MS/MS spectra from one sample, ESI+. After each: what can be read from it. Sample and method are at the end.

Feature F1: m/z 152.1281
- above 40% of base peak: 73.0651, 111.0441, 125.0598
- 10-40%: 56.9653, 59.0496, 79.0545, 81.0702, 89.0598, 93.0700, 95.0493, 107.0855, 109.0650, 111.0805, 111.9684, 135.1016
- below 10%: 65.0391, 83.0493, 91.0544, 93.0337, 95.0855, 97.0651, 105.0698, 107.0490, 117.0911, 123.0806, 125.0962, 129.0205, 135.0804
[M+NH4]+ of C6H14O3; best candidate, uncertain: 2-(2-Ethoxyethoxy)ethanol, CCOCCOCCO. Retention 0.7 min.

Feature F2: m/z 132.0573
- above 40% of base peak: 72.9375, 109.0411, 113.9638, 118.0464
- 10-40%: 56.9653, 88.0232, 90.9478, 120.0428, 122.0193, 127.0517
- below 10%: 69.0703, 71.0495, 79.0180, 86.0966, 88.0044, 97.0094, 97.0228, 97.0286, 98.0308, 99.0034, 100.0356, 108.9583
By mass alone: 79.0180 C5H3O+, 69.0703 C5H9+. Retention 0.9 min.

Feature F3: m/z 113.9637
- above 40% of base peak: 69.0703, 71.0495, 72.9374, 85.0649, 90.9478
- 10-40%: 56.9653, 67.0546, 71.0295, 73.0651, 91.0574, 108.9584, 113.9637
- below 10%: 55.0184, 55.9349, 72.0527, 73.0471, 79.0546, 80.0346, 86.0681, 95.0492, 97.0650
Unknown. Retention 0.8 min.

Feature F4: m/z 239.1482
- above 40% of base peak: 89.0599 [C4H9O2+ from *CCOCCO]
- 10-40%: 133.0861
- below 10%: 217.0750, 239.1466 [C10H23O6+ (precursor)]
Likely pentaethylene glycol, OCCOCCOCCOCCOCCO (C10H22O6, [M+H]+). Likely class: Organooxygen compounds. Retention 0.9 min.
Chance of each structure for C10H22O6 [M+H]+: pentaethylene glycol, OCCOCCOCCOCCOCCO, p=88%; something else, p=12%

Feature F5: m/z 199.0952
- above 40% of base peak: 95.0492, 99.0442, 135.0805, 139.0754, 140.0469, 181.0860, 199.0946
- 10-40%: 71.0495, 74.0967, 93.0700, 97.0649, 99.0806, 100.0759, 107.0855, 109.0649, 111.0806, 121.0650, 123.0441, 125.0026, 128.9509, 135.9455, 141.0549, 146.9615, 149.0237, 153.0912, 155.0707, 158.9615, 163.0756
Mass differences fit H2O to 181.0860, C2H4O2 to 139.0754, CH2O2 + H2O to 135.0805. By mass alone: 107.0855 C8H11+, 93.0700 C7H9+. Retention 0.7 min.

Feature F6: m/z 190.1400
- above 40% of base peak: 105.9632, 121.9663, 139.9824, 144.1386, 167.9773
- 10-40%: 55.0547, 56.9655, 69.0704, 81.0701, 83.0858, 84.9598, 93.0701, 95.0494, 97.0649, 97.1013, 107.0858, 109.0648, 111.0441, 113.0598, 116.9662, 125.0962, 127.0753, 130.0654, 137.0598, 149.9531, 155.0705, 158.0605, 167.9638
Unassigned. Retention 0.8 min.

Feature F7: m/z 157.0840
- above 40% of base peak: 97.0650 [C6H9O+ (H5NaO2 lost)], 157.0842 [C6H14NaO3+ (precursor)]
- 10-40%: 111.0806, 125.0027, 139.0755
- below 10%: 55.0184 [C3H3O+], 56.9654, 69.0703 [C5H9+ (CH5NaO3 lost)], 93.0701, 97.0078, 97.0286, 99.0441, 106.9921, 111.0444
Tentative composition C6H14NaO3+. A better scan would help confirm this. Retention 0.8 min.

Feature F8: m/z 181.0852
- above 40% of base peak: 95.0492 [C6H7O+ (C4H6O2 lost)], 99.0442 [C5H7O2+ (C5H6O lost)], 111.9684, 121.0650 [C8H9O+ (C2H4O2 lost)], 135.0806 [C9H11O+ (CH2O2 lost)], 137.0599 [C8H9O2+ (C2H4O lost)], 163.0755 [C10H11O2+ (H2O lost)], 181.0853 [C10H13O3+ (precursor)]
- 10-40%: 56.9654, 67.0547 [C5H7+], 71.0495 [C4H7O+], 91.0543 [C7H7+ (C3H6O3 lost)], 93.0700 [C7H9+ (C3H4O3 lost)], 97.0647 [C6H9O+ (C4H4O2 lost)], 107.0856 [C8H11+ (C2H2O3 lost)], 109.0647 [C7H9O+ (C3H4O2 lost)], 111.0808 [C7H11O+ (C3H2O2 lost)], 117.0699 [C9H9+ (CH2O2 + H2O lost)], 119.0494 [C8H7O+ (C2H6O2 lost)], 121.1011, 123.0438 [C7H7O2+ (C3H6O lost)], 129.9792, 134.0597, 139.0756 [C8H11O2+ (C2H2O lost)], 139.9815, 151.0759 [C9H11O2+ (CH2O lost)], 157.9738, 164.1072
C10H13O3+; most likely C10H12O3 as [M+H]+. No structure assigned. Retention 0.7 min.

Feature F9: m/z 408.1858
- above 40% of base peak: 167.0706 [C9H11O3+]
- 10-40%: 211.0963 [C11H15O4+], 229.1080 [C11H17O5+]
- below 10%: 193.0861 [C11H13O3+]
[M+NH4]+ of C17H26O10; a weak lead is COc1cc(CC(O)CO)cc(OC)c1OC1OC(CO)C(O)C(O)C1O or something close to it. Retention 0.9 min.
Chance of each structure for C17H26O10 [M+NH4]+: COc1cc(CC(O)CO)cc(OC)c1OC1OC(CO)C(O)C(O)C1O, p=53%; Todatriol glucoside, COc1cc(CC(O)COC2OC(CO)C(O)C(O)C2O)cc(O)c1OC, p=10%; COc1cc(CC(O)COC2OC(CO)C(O)C(O)C2O)cc(OC)c1O, p=6%; something else, p=31%

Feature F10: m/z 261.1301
- above 40% of base peak: 261.1310 [C10H22NaO6+ (precursor)]
- 10-40%: 125.0964, 143.1070 [C8H15O2+]
- below 10%: 71.0496 [C4H7O+], 85.0651 [C5H9O+], 90.9481, 95.0491 [C6H7O+], 97.1015 [C7H13+], 107.0859 [C8H11+], 144.1104, 171.0852, 191.0596, 215.0596, 219.0550, 225.1132, 237.9081, 243.0327
Likely pentaethylene glycol, OCCOCCOCCOCCOCCO (C10H22O6, [M+Na]+). This ion alone may not settle the call. Retention 0.9 min.

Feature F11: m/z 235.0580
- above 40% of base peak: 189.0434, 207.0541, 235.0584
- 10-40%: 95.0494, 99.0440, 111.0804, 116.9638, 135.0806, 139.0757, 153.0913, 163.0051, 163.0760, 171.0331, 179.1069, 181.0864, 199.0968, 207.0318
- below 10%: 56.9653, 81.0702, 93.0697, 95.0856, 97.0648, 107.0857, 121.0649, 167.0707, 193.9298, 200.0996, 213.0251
Tentative composition C10H12NaO5+. A better scan would help confirm this. Some main peaks are unassigned, so the spectrum may be mixed. Retention 0.8 min.

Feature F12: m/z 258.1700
- above 40% of base peak: 58.0657, 70.0655, 189.0435, 207.0545, 258.1702 [C13H24NO4+ (precursor)]
- 10-40%: 89.0598 [C4H9O2+], 95.0491 [C6H7O+], 97.0648 [C6H9O+], 99.0442 [C5H7O2+], 109.0651 [C7H9O+], 111.0805 [C7H11O+], 112.0870, 123.0809, 123.1169 [C9H15+], 125.0966, 140.0681, 143.1068 [C8H15O2+], 171.0330, 171.0859, 217.0739, 235.0196
- below 10%: 84.9597, 90.0634, 95.0860 [C7H11+], 107.0856 [C8H11+], 209.1170 [C12H17O3+ (CH7NO lost)], 223.0968, 240.1541
Tentative composition C13H24NO4+. Retention 0.9 min.

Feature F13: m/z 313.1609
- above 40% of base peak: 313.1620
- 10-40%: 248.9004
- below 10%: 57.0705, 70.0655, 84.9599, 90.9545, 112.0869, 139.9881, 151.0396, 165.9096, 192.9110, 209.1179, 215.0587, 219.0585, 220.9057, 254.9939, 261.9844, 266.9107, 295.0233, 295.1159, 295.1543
By mass alone: 70.0655 C4H8N+, 57.0705 C4H9+. Retention 0.7 min.

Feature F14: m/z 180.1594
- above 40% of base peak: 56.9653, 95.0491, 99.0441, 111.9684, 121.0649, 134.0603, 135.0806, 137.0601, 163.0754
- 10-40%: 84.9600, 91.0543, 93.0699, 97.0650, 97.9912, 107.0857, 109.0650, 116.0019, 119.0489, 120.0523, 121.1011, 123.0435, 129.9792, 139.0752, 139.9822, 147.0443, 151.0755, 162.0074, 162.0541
Tentative composition C8H22NO3+. This ion alone may not settle the call. Some main peaks are unassigned, so the spectrum may be mixed. Retention 0.7 min.

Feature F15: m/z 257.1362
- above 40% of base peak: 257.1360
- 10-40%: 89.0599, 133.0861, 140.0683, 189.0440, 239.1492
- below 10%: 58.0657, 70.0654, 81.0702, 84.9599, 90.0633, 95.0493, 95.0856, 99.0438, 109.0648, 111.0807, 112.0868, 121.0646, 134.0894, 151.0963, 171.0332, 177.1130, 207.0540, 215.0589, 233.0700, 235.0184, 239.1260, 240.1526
Mass differences fit H2O to 239.1260. By mass alone: 95.0856 C7H11+, 89.0599 C4H9O2+, 81.0702 C6H9+, 70.0654 C4H8N+, 58.0657 C3H8N+. Retention 0.8 min.

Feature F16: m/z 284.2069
- above 40% of base peak: 89.0598 [C4H9O2+], 133.0861, 239.1488 [C10H23O6+ (C2H7N lost)]
- 10-40%: 69.0703 [C5H9+], 70.0655, 81.0702 [C6H9+], 84.9600, 99.0441 [C5H7O2+], 157.0175, 175.0276
- below 10%: 57.0705 [C4H9+], 95.0494 [C6H7O+], 95.0855 [C7H11+], 107.0856 [C8H11+], 112.0871, 161.0121, 177.1127, 189.0430, 225.1091, 243.0545, 261.0645
C12H30NO6+; most likely C12H26O6 as [M+NH4]+. No structure assigned. Likely class: Organooxygen compounds. Retention 0.7 min.
Chance of each structure for C12H26O6 [M+NH4]+: 3,6,9,12,15-Pentaoxaheptadecan-1-ol, CCOCCOCCOCCOCCOCCO, p=54%; something else, p=46%

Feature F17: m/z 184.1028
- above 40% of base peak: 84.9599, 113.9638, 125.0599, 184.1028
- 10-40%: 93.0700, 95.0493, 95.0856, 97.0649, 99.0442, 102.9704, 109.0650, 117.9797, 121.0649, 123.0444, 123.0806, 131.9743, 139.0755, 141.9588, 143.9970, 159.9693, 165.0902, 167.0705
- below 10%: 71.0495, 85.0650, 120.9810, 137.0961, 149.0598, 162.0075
Not annotated. Retention 0.9 min.

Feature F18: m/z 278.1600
- above 40% of base peak: 116.0707, 136.0760, 149.0235 [C8H5O3+]
- 10-40%: 57.0705 [C4H9+], 70.0655, 81.0701 [C6H9+], 95.0495 [C6H7O+], 109.0650 [C7H9O+], 123.0442 [C7H7O2+], 123.0803, 161.0957 [C11H13O+], 165.0910 [C10H13O2+], 183.1025 [C10H15O3+ (C2H9NO3 lost)], 189.0431, 195.1016 [C11H15O3+ (CH9NO3 lost)], 197.1169 [C11H17O3+ (CH7NO3 lost)], 207.1018 [C12H15O3+ (H9NO3 lost)], 213.9228, 215.0230, 215.0595, 219.0549, 225.1127 [C12H17O4+ (2 H2O + NH3 lost)], 243.1223 [C12H19O5+ (H2O + NH3 lost)]
- below 10%: 83.0496 [C5H7O+], 97.0649 [C6H9O+], 139.0754 [C8H11O2+], 179.1072 [C11H15O2+ (CH9NO4 lost)], 233.0694
Tentative composition C12H24NO6+. Retention 0.7 min.

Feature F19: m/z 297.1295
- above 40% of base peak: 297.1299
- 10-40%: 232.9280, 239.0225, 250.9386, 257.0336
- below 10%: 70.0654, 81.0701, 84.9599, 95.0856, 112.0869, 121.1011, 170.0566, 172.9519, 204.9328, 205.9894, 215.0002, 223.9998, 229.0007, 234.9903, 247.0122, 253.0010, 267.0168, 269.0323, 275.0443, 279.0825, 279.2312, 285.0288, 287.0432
Likely inorganic or metal-containing ion. A better scan would help confirm this. Retention 0.8 min.

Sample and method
Source: Homo sapiens
Instrument: Q Exactive
Method: C18 positive ESI, Q Exactive
Material: nasal cavity
Clinical group: healthy
Extract: ethanol-water (9:1)
Data set: Amerindians UrbanizationGradient
